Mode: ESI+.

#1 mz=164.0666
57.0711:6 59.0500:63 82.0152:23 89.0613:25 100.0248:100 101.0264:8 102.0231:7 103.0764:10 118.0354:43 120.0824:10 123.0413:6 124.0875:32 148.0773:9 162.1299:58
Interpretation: Reads as magnesium adduct ion (MgC6H10N3O+). A better scan would help confirm this. Elutes at 11.2 min.

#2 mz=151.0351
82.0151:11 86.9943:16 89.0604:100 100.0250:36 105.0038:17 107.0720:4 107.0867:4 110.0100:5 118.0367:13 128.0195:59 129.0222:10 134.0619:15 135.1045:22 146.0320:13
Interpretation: Reads as magnesium adduct ion (MgC5H7N2O2+). A better scan would help confirm this. Elutes at 11.1 min.

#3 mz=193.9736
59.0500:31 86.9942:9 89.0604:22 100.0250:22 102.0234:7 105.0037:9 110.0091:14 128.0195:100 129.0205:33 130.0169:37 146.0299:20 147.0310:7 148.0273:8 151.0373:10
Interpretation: No confident formula. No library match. Elutes at 11.1 min.

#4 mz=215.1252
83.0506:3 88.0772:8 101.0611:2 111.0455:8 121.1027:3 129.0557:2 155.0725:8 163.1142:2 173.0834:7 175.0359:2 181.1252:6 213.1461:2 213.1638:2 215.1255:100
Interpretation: No confident formula. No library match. Elutes at 11.1 min.

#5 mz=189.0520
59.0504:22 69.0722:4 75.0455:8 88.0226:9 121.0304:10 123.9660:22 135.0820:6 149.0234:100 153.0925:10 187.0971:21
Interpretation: Composition C6H14KO4+; not identified further. Another ion of the same compound would help confirm this. Some main peaks are unassigned, so the spectrum may be mixed. Elutes at 11.1 min.

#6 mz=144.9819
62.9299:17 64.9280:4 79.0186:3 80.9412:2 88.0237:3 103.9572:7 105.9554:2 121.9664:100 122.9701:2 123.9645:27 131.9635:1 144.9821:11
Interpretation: Likely inorganic or metal-containing ion. Elutes at 11.1 min.

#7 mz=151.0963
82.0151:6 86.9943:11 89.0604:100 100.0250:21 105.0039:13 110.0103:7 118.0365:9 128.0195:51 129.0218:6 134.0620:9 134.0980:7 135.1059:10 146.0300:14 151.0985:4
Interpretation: [M+H]+ of C6H14O4, probably Triethylene glycol, OCCOCCOCCO. Elutes at 11.1 min.

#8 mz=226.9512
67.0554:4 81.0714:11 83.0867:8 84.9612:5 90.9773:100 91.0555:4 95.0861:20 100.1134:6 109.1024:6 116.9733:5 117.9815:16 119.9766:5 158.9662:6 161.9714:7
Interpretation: Reads as salt cluster ion (C3HO4F3Na3+). Elutes at 11.1 min.

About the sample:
Species named by the depositors: Law enforcement seizures, Powder
Preparation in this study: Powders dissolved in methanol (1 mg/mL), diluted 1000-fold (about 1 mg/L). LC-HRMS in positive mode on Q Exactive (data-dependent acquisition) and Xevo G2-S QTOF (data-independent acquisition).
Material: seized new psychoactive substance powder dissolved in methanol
Extract: methanol
Data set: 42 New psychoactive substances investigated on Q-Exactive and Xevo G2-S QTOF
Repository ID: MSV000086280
